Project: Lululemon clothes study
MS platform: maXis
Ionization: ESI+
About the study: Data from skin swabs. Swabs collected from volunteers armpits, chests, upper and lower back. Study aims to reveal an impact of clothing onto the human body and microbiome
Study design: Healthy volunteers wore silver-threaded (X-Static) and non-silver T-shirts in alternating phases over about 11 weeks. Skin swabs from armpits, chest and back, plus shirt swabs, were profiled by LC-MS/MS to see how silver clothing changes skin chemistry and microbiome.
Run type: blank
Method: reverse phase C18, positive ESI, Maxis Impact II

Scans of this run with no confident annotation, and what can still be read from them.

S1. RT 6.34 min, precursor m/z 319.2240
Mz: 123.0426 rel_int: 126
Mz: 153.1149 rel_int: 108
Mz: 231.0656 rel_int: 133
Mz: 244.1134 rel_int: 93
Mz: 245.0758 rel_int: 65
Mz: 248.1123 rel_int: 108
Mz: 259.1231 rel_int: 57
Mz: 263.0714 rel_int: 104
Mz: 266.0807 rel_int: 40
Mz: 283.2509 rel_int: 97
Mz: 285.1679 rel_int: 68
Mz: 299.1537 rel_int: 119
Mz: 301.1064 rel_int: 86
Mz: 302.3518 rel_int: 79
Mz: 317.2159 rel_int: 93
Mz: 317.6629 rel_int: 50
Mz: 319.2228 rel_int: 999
Tentative composition C20H31O3+. A better scan would help confirm this.

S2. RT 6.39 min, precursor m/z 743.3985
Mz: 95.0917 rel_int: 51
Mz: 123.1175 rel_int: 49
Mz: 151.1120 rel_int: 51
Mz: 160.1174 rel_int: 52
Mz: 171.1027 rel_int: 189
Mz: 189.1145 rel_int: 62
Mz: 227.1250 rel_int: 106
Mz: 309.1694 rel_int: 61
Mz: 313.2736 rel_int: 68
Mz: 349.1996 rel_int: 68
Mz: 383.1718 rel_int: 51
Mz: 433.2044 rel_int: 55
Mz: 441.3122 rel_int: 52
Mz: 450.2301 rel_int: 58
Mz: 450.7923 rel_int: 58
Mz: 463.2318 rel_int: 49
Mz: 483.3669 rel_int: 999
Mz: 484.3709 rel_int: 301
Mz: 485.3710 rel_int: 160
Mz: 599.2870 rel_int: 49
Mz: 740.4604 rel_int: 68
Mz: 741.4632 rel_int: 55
Main product ions: 483.3669 C28H51O6+, 349.1996 C20H29O5+, 313.2736 C19H37O3+, 309.1694 C17H25O5+, 189.1145 C9H17O4+, 171.1027 C9H15O3+. Probably PI 25:1;O2, C34H63O15P, as [M+H]+. (p = 0.83)

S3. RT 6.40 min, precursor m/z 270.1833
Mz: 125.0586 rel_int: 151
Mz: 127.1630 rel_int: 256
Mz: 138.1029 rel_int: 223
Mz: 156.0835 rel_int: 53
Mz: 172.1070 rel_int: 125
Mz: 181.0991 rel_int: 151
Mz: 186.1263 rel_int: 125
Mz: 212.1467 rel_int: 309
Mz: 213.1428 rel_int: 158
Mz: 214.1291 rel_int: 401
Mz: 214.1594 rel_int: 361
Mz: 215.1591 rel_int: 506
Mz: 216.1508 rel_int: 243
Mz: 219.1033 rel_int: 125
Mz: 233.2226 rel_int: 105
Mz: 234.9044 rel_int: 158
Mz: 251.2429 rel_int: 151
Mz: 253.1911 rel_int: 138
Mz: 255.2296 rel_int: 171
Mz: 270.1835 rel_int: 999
Tentative composition C18H24NO+. A better scan would help confirm this. Some main peaks are unassigned, so the spectrum may be mixed.

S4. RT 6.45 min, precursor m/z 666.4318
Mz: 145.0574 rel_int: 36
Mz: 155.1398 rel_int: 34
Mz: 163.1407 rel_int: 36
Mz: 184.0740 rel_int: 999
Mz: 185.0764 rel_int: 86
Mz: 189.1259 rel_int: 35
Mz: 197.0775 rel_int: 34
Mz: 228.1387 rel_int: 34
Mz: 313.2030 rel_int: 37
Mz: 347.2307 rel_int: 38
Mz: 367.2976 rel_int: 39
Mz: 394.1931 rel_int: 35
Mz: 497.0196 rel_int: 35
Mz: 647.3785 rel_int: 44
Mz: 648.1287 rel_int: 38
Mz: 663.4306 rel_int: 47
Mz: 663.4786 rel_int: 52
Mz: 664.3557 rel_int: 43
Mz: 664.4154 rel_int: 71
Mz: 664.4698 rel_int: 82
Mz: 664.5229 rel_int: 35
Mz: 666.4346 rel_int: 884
Tentatively the lipid PC 25:1;O2 (C33H64NO10P, [M+H]+). (p = 0.54)

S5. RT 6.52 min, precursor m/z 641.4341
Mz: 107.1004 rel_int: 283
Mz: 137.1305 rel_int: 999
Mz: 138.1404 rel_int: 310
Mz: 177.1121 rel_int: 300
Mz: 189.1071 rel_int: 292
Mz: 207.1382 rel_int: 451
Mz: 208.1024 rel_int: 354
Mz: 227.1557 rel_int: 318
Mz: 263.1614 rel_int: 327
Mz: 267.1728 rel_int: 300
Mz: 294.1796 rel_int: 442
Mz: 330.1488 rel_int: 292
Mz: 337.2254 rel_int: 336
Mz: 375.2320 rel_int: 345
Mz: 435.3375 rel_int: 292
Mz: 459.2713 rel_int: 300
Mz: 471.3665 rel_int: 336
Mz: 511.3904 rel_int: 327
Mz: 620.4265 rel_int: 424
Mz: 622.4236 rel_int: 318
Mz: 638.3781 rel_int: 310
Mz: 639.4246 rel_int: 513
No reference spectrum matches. No formula scored well.

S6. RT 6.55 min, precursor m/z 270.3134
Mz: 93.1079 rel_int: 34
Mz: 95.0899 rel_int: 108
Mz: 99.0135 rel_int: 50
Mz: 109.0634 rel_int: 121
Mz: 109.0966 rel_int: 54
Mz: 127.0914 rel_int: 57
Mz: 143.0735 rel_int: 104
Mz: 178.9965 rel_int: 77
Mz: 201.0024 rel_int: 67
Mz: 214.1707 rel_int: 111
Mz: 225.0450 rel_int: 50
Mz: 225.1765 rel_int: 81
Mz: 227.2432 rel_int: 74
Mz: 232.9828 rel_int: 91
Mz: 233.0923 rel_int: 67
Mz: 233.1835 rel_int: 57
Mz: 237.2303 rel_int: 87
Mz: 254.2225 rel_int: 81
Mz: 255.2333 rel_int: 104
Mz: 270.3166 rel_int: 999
Tentative composition C18H40N+. A better scan would help confirm this.

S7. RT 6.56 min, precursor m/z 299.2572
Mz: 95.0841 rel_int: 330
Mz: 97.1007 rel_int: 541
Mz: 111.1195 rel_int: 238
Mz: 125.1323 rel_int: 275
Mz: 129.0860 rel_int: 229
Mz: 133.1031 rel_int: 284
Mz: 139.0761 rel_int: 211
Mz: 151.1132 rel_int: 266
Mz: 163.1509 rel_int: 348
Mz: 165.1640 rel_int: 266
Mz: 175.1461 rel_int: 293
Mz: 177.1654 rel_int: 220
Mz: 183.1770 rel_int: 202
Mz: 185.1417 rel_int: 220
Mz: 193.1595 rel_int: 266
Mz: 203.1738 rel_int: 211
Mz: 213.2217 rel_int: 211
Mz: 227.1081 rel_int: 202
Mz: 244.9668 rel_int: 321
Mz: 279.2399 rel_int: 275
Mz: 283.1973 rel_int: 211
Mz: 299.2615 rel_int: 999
Peaks explained: 165.1640 C12H21+, 151.1132 C10H15O+, 133.1031 C10H13+, 125.1323 C9H17+, 97.1007 C7H13+, 95.0841 C7H11+. Tentative composition C18H35O3+.

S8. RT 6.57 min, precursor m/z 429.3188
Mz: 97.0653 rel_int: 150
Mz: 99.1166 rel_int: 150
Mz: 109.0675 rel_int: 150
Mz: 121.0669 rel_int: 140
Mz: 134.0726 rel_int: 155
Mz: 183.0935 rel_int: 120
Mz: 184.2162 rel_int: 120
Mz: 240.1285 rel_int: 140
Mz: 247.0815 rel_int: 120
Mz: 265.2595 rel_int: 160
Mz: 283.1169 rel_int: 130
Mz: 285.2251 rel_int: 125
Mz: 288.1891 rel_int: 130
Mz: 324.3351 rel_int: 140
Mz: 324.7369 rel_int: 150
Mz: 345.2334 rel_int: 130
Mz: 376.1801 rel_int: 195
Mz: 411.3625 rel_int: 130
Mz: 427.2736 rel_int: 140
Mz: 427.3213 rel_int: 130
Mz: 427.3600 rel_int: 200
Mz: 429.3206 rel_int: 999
Tentative composition C22H46NaO6+. This ion alone may not settle the call. Some main peaks are unassigned, so the spectrum may be mixed.

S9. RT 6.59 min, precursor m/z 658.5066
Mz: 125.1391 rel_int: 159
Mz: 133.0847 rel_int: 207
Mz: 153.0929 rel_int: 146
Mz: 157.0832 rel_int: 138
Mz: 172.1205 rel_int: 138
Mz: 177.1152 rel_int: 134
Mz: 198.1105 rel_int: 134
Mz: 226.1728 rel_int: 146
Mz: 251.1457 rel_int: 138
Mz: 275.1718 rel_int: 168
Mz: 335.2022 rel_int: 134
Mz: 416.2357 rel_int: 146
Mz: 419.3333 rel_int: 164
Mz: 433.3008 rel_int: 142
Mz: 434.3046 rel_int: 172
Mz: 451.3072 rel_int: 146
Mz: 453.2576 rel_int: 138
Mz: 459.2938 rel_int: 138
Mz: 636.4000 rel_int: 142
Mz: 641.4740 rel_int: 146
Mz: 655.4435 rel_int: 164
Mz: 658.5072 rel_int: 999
Tentative composition C33H72NO11+. A better scan would help confirm this.

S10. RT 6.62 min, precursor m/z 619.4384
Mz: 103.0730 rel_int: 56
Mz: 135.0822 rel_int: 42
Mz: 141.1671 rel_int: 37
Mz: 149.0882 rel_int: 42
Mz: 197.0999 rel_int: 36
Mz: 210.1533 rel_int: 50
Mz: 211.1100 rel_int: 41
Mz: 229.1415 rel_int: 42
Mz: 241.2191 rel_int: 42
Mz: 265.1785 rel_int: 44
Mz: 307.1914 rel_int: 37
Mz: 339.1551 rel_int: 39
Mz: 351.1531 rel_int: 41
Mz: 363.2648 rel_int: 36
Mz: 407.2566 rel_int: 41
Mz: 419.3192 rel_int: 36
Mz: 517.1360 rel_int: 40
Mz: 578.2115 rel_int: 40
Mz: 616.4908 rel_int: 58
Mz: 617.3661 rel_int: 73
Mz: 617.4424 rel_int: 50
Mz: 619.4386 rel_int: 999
Tentative composition C31H64NaO10+. This ion alone may not settle the call.

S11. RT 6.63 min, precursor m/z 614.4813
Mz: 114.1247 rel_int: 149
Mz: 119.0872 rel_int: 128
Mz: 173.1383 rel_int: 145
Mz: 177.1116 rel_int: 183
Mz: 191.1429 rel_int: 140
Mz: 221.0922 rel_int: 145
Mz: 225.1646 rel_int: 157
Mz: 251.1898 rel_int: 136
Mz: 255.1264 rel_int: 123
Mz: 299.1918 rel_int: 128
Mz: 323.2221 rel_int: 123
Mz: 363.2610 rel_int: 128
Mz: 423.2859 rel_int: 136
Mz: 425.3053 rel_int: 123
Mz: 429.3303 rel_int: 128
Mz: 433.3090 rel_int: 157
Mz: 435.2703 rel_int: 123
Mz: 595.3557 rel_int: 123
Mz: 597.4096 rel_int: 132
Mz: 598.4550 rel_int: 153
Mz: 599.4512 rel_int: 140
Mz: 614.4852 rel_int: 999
Tentative composition C31H68NO10+. A better scan would help confirm this.

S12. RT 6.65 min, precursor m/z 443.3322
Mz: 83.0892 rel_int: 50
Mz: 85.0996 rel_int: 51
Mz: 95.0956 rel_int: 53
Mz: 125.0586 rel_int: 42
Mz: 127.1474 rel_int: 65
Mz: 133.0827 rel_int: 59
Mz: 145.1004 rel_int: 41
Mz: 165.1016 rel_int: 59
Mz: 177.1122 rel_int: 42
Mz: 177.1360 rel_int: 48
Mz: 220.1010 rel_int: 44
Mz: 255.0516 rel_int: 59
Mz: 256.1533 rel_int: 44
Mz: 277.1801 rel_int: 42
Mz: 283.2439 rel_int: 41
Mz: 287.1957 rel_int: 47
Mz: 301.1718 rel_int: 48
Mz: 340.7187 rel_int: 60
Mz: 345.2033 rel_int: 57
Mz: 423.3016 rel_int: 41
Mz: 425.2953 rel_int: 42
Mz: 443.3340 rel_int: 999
Tentative composition C23H48NaO6+. This ion alone may not settle the call.

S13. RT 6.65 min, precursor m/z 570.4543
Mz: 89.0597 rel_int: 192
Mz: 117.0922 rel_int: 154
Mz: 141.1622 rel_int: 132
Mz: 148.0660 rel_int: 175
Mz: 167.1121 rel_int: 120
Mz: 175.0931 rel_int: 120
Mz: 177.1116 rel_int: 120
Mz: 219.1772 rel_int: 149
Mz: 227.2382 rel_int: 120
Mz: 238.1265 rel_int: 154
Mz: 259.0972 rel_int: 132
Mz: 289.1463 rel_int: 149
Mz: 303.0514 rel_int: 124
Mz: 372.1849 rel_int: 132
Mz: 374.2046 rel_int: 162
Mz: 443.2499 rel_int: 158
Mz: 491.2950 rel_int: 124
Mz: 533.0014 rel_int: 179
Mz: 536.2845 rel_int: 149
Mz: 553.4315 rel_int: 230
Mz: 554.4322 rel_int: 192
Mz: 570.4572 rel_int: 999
The ion is C29H64NO9+. A better scan would help confirm this.

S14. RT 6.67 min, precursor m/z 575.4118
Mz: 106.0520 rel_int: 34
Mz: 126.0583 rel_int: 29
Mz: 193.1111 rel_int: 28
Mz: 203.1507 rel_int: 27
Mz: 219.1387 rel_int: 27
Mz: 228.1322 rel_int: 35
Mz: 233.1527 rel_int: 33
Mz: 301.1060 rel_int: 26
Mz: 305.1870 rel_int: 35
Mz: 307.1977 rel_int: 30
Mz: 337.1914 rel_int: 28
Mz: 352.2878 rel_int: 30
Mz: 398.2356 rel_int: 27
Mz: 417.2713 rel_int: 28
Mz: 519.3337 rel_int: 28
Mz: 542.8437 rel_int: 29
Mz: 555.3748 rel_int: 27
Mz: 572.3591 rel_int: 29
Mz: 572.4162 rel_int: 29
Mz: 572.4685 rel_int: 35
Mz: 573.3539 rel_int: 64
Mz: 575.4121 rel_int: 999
Tentative composition C29H60NaO9+. This ion alone may not settle the call.

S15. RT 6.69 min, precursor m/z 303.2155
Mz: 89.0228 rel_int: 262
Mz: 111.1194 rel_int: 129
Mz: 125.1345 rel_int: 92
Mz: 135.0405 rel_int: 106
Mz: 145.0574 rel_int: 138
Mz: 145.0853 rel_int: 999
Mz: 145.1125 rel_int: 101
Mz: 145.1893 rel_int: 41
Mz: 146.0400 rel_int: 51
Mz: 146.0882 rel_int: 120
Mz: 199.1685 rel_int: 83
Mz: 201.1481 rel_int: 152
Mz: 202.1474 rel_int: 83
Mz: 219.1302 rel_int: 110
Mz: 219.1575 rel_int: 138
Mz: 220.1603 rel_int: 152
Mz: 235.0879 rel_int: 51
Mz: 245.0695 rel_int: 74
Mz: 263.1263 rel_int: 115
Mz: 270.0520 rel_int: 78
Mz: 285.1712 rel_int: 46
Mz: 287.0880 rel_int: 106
Tentative composition C16H31O5+. A better scan would help confirm this. (p = 0.77)

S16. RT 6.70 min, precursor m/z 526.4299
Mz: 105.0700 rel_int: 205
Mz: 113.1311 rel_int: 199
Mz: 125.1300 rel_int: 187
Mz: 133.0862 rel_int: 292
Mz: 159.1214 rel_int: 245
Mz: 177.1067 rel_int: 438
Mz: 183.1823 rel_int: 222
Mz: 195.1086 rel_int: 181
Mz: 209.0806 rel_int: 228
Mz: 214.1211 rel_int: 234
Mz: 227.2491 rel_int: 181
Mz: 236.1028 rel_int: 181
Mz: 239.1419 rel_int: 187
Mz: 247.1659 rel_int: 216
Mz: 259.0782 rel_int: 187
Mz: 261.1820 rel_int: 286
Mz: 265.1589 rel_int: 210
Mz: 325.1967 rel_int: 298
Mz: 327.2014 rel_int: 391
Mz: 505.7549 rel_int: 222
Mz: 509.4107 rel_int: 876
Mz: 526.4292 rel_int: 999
The ion is C27H60NO8+. A better scan would help confirm this.

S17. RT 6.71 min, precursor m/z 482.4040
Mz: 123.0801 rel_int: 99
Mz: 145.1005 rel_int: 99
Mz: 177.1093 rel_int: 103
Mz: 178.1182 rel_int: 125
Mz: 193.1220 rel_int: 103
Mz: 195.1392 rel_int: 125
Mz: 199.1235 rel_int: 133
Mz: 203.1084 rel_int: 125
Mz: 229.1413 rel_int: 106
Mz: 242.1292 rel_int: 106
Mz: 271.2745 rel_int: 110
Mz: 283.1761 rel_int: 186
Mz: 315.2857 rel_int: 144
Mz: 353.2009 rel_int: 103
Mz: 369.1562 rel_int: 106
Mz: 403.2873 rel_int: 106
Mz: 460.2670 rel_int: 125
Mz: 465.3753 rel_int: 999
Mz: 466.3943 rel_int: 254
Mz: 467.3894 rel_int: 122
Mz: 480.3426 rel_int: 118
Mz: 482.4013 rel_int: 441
Tentative composition C25H56NO7+. A better scan would help confirm this.

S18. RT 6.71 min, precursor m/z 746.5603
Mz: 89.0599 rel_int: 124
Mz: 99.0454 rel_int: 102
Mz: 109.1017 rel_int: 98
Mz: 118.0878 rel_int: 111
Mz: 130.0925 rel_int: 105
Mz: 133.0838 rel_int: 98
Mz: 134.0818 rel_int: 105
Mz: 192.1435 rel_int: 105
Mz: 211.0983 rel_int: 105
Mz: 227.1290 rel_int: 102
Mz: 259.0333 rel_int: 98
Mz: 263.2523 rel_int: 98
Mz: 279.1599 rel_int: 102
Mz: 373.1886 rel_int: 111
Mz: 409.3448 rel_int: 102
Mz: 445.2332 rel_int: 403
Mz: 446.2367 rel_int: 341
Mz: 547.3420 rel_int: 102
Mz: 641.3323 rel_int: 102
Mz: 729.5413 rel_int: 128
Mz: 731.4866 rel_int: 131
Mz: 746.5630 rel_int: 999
Tentative composition C37H80NO13+. A better scan would help confirm this.

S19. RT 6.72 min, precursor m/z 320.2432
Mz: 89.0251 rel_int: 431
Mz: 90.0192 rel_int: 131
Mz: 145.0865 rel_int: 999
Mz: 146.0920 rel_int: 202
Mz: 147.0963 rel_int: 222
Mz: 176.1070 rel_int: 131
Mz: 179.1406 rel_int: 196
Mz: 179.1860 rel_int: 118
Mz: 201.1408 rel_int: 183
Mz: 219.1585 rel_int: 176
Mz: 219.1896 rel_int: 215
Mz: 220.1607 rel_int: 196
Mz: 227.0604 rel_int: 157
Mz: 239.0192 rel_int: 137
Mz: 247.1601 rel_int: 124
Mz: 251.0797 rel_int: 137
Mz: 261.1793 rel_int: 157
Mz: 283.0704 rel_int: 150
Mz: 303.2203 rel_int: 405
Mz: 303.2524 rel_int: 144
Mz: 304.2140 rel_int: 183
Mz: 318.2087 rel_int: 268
The ion is C16H34NO5+. A better scan would help confirm this.

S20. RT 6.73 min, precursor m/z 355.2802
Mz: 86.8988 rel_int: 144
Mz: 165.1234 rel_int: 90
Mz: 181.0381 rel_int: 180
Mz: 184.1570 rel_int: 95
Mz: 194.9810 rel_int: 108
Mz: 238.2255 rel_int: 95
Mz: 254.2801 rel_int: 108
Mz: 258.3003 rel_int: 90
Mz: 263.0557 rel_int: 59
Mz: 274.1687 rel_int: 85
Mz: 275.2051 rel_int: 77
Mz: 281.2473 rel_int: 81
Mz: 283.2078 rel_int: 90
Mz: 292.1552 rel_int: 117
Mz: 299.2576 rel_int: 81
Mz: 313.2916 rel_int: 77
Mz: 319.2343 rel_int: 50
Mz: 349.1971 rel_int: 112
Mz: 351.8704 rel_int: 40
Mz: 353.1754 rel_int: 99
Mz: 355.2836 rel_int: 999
Tentative composition C21H39O4+. A better scan would help confirm this.

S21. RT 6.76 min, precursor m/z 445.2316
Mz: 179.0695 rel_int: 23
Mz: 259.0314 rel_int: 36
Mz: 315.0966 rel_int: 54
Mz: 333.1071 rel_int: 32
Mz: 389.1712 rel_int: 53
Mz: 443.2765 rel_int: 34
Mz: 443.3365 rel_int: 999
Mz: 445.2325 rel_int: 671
Assigned ions: 389.1712 C16H31NaO7P+, 315.0966 C12H21NaO6P+. Tentative composition C20H39NaO7P+. Some main peaks are unassigned, so the spectrum may be mixed.

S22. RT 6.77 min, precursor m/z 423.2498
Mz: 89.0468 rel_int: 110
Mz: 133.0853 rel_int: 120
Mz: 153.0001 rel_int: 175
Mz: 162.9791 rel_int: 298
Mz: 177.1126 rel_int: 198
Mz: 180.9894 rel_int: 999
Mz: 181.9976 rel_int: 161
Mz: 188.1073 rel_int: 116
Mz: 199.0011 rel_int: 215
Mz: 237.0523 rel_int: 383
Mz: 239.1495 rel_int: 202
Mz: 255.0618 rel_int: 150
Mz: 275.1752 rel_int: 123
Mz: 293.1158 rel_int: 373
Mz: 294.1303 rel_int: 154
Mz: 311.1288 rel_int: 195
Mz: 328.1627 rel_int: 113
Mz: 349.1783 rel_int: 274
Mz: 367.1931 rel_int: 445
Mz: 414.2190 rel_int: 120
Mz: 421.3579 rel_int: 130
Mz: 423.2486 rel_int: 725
C20H40O7P+; most likely C20H39O7P as [M+H]+. No structure assigned. (p = 0.73).
Candidates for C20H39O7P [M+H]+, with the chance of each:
- dibutyl 2-dibutoxyphosphorylbutanedioate, CCCCOC(=O)CC(C(=O)OCCCC)P(=O)(OCCCC)OCCCC, p=38%
- (1,4-dioctoxy-1,4-dioxobutan-2-yl)phosphonic acid, CCCCCCCCOC(=O)CC(C(=O)OCCCCCCCC)P(=O)(O)O, p=6%
- 2-dioctoxyphosphorylbutanedioic acid, CCCCCCCCOP(=O)(OCCCCCCCC)C(CC(=O)O)C(=O)O, p=3%
- none of these, p=53%
